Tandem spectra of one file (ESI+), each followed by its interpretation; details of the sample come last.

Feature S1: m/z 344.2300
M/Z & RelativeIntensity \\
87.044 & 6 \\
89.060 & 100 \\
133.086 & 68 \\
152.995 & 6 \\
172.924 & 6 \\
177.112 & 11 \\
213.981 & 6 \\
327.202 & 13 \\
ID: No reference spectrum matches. Formula: undetermined. Fragments with one fitting formula: 89.060 C4H9O2+, 87.044 C4H7O2+. Possible markers: 89.060 (polyethylene glycol unit). Retention 98 s.

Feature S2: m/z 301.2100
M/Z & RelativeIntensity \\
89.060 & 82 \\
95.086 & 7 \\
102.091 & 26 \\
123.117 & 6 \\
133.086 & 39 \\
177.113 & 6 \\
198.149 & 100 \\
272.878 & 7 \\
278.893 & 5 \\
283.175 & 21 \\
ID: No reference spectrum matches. Formula: undetermined. Fragments with one fitting formula: 102.091 C5H12NO+, 95.086 C7H11+, 89.060 C4H9O2+. Possible markers: 89.060 (polyethylene glycol unit). Retention 58 s.

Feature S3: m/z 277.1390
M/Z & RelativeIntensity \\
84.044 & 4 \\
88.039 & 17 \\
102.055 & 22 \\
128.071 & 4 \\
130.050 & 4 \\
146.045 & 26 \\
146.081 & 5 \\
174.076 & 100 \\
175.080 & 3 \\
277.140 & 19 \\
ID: Ion formula probably C11H21N2O6+. This spectrum alone may not be enough to confirm it. Retention 25 s.

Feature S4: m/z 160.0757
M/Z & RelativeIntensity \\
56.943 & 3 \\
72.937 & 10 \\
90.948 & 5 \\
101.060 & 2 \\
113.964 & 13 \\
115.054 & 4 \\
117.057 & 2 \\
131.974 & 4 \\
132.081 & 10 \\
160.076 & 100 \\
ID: Fragments: 132.081 C9H10N+, 115.054 C9H7+. Ion formula probably C10H10NO+. Retention 24 s.

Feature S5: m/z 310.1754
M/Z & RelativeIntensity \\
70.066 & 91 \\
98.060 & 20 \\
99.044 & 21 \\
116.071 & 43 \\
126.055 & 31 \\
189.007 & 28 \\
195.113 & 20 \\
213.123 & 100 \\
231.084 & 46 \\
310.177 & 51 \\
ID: C15H24N3O4+; most likely C15H23N3O4 as [M+H]+. No structure assigned. Retention 26 s.
Structure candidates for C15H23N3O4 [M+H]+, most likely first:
  Pro-Pro-Pro, O=C(O)C1CCCN1C(=O)C1CCCN1C(=O)C1CCCN1 38%
  CC=C(NC(=O)C1CCCN1C(=O)C1CCCN1)C(=O)OC (in silico) 7%
  something else 55%

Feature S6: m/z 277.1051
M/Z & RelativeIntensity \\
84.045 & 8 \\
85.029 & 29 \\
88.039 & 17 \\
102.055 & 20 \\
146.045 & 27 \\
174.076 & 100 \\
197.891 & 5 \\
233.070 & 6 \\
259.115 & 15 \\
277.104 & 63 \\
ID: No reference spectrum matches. Formula: undetermined. Fragments with one fitting formula: 174.076 C7H12NO4+, 146.045 C5H8NO4+, 102.055 C4H8NO2+, 88.039 C3H6NO2+, 85.029 C4H5O2+. Retention 50 s.

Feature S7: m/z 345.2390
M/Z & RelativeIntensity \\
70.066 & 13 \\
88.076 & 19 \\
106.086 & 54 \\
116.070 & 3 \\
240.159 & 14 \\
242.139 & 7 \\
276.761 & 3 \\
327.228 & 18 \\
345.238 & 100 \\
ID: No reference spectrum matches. Ranked ion formulas (unconfirmed): C17H33N2O5+, score 0.86. If right, neutral C17H32N2O5, [M+H]+. If C17H33N2O5+: peaks explained: 327.228 C17H31N2O4+, 240.159 C13H22NO3+, 106.086 C4H12NO2+, 88.076 C4H10NO+. Precursor loses H2O to 327.228. Retention 35 s.

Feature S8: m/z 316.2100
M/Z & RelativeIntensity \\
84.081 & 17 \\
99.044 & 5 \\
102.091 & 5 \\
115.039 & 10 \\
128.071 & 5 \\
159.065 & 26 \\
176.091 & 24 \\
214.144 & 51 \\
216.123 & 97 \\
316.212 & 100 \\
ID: [M+H]+ of C16H29NO5; best candidate, uncertain: COC(=O)CCC(=O)OCCN1C(C)(C)CC(O)CC1(C)C. Retention 76 s.
Structure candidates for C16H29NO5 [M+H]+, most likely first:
  COC(=O)CCC(=O)OCCN1C(C)(C)CC(O)CC1(C)C 61%
  C=C(CC(=O)OC)OOCCN1C(C)(C)CC(O)CC1(C)C 6%
  COC(=O)CCC(=O)OCCN1C(C)(C)CCC(O)C1(C)C 3%
  something else 30%

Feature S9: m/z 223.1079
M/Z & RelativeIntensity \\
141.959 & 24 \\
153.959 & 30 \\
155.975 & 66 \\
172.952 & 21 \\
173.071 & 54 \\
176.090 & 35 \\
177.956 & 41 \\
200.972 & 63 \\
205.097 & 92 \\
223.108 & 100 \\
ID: Fragment formulas: 205.097 C11H13N2O2+, 173.071 C10H9N2O+. Ion formula probably C11H15N2O3+. Much of the strong signal is not assigned to this ion. Retention 32 s.

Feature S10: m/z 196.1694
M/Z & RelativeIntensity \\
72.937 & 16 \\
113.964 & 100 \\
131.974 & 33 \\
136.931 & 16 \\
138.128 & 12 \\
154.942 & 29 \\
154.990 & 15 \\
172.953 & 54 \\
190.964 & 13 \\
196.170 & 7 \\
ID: C12H22NO+; most likely C12H21NO as [M+H]+. No structure assigned. Much of the strong signal is not assigned to this ion. Retention 44 s.

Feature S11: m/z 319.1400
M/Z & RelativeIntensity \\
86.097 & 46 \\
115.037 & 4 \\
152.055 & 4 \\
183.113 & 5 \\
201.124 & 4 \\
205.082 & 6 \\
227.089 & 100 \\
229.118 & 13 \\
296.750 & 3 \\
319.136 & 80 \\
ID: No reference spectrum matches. Ranked ion formulas (unconfirmed): C15H19N4O4+, score 0.67. If right, neutral C15H18N4O4, [M+H]+. Fragments with one fitting formula: 86.097 C5H12N+. Possible markers: 86.097 (leucine or isoleucine immonium). Retention 36 s.

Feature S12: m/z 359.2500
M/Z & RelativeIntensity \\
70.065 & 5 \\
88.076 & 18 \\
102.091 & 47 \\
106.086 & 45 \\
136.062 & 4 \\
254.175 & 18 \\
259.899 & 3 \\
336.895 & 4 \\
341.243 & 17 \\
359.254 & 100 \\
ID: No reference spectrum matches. Formula: undetermined. Fragments with one fitting formula: 136.062 C5H6N5+, 106.086 C4H12NO2+, 102.091 C5H12NO+, 88.076 C4H10NO+, 70.065 C4H8N+. Retention 82 s.

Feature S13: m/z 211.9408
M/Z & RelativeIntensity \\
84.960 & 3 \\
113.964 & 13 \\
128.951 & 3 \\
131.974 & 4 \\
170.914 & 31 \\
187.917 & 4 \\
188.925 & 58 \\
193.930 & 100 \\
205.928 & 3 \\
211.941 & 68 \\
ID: Likely inorganic or metal-containing ion. Retention 45 s.

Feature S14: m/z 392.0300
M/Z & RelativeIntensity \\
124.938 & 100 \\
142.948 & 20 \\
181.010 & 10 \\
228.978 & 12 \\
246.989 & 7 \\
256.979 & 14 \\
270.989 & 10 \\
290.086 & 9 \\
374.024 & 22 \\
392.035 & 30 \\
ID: Likely inorganic or metal-containing ion. Retention 20 s.

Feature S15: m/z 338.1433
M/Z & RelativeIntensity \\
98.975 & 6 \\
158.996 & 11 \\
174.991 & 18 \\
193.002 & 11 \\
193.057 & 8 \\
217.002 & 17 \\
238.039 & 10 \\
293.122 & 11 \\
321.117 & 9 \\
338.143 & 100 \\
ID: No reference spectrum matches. Formula: undetermined. Precursor loses NH3 to 321.117, CH3NO to 293.122. Retention 20 s.

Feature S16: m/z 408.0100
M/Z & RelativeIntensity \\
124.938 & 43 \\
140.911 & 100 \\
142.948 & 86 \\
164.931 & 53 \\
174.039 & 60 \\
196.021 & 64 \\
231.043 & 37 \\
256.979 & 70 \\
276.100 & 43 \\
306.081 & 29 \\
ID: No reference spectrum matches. Formula: undetermined. Retention 19 s.

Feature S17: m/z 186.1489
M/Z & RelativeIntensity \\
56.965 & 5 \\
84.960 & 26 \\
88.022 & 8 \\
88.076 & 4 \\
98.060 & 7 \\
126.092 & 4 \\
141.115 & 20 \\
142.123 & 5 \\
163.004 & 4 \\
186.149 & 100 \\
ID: C10H20NO2+; most likely C10H19NO2 as [M+H]+. No structure assigned. Retention 39 s.

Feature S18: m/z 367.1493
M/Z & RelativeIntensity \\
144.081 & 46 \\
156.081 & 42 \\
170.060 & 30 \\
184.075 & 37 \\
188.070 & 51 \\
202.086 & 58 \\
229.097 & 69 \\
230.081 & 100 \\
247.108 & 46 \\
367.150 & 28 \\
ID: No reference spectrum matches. Ranked ion formulas (unconfirmed): C17H23N2O7+, score 0.48. Fragments with one fitting formula: 156.081 C11H10N+, 144.081 C10H10N+. Retention 27 s.

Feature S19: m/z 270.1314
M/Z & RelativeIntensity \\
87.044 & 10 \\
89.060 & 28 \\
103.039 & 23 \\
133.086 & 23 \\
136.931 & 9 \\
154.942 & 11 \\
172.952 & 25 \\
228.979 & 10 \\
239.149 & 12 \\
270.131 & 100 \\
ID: Composition C11H21NNaO5+; not identified further. Another ion of the same compound would help confirm this. Retention 62 s.

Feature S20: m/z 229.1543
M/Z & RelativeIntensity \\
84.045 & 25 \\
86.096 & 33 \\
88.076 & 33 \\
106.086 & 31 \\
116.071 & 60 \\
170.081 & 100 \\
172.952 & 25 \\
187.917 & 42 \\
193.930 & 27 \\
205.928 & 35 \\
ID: C11H21N2O3+; most likely C11H20N2O3 as [M+H]+. No structure assigned. Class: Carboxylic acids and derivatives. Retention 69 s.

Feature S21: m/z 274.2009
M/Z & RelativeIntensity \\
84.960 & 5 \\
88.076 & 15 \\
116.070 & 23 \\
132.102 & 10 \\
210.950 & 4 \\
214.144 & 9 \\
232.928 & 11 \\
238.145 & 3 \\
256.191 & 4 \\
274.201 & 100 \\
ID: Ion formula probably C14H28NO4+. Retention 81 s.

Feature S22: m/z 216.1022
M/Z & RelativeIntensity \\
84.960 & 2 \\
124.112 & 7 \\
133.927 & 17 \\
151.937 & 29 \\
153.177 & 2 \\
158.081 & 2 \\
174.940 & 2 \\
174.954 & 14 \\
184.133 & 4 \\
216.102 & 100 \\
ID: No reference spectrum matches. Formula: undetermined. Retention 52 s.

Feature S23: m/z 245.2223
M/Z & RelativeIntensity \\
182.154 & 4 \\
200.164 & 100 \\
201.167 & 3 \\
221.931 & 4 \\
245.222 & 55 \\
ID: Fragments: 200.164 C11H22NO2+, 182.154 C11H20NO+. Ion formula probably C13H29N2O2+. Retention 67 s.

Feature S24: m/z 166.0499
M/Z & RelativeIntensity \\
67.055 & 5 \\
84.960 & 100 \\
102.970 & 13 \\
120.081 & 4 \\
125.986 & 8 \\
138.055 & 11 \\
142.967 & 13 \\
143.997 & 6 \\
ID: Likely calcium adduct ion: CaC2H12N3O3+. Retention 82 s.

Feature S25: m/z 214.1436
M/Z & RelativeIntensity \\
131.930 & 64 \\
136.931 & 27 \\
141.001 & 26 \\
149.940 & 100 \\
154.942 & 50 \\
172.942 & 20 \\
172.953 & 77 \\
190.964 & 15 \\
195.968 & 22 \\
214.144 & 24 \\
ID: Ion formula probably C11H20NO3+. Much of the strong signal is not assigned to this ion. Retention 71 s.

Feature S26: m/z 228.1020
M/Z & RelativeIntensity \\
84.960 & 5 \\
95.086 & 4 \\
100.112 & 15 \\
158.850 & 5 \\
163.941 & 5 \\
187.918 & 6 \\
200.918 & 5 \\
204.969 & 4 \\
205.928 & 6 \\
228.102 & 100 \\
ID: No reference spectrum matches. Formula: undetermined. Fragments with one fitting formula: 100.112 C6H14N+, 95.086 C7H11+. Retention 96 s.

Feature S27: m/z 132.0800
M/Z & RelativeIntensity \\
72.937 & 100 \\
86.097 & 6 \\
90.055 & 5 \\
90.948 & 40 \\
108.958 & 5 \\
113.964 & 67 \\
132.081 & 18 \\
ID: Ion formula probably C9H10N+. Much of the strong signal is not assigned to this ion. Retention 53 s.

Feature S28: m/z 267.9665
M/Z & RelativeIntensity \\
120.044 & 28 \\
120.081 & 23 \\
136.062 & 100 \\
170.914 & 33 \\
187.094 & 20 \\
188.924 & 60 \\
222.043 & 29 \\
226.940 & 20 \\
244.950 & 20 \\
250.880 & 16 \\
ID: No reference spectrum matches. Formula: undetermined. Retention 29 s.

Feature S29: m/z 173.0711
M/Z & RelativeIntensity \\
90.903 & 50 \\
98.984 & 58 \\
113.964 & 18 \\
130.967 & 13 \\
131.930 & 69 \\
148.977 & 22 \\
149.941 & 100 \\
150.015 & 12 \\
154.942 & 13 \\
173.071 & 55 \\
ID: Ion formula probably C10H9N2O+. This spectrum alone may not be enough to confirm it. Much of the strong signal is not assigned to this ion. Retention 33 s.

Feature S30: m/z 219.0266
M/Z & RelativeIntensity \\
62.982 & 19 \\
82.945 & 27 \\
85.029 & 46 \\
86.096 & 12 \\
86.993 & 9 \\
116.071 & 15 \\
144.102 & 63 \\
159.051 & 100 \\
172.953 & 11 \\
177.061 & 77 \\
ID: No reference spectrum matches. Formula: undetermined. Fragments with one fitting formula: 85.029 C4H5O2+. Retention 17 s.

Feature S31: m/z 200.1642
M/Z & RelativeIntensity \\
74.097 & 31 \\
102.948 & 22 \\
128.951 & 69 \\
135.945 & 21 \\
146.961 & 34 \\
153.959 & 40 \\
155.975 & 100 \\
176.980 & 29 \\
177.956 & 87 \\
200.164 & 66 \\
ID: Ion formula probably C11H22NO2+. This spectrum alone may not be enough to confirm it. Much of the strong signal is not assigned to this ion. Retention 73 s.

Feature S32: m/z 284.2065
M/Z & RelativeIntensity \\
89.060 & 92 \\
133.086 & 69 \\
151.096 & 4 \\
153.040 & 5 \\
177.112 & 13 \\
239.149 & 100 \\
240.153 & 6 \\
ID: Main product ions: 239.149 C10H23O6+, 153.040 C4H9O6+, 89.060 C4H9O2+. [M+NH4]+ of C12H26O6; best candidate, uncertain: 3,6,9,12,15-Pentaoxaheptadecan-1-ol, CCOCCOCCOCCOCCOCCO. Class: Organooxygen compounds. Retention 29 s.
Structure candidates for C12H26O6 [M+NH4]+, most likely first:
  3,6,9,12,15-Pentaoxaheptadecan-1-ol, CCOCCOCCOCCOCCOCCO 55%
  something else 45%

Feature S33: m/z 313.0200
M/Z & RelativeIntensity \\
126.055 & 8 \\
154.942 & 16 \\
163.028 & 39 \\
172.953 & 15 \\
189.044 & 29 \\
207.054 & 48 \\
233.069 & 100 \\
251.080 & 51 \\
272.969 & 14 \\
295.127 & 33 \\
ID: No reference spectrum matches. Formula: undetermined. Retention 25 s.

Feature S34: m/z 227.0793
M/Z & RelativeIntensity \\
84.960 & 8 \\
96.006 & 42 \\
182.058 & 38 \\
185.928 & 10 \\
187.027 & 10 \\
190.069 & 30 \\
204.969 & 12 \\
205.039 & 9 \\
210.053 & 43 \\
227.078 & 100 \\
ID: Fragments: 210.053 C11H9NNaO2+, 182.058 C10H9NNaO+, 96.006 C2H3NNaO2+. C11H12N2NaO2+; most likely C11H12N2O2 as [M+Na]+. No structure assigned. Retention 54 s.
Structure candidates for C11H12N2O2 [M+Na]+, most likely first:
  Tryptophan, NC(Cc1c[nH]c2ccccc12)C(=O)O 39%
  something else 61%

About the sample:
Sample origin: Mus musculus
Acquired on: Q Exactive
Treatment: control (no sleep deprivation)
Health: healthy
Strain: C57BL/6N
Method: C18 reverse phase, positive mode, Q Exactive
Extract: methanol-water (4:1)
Material: serum
Dataset: ONR Primary - plasma
Keywords: sleep, GNPS, plasma, metabolomics
MassIVE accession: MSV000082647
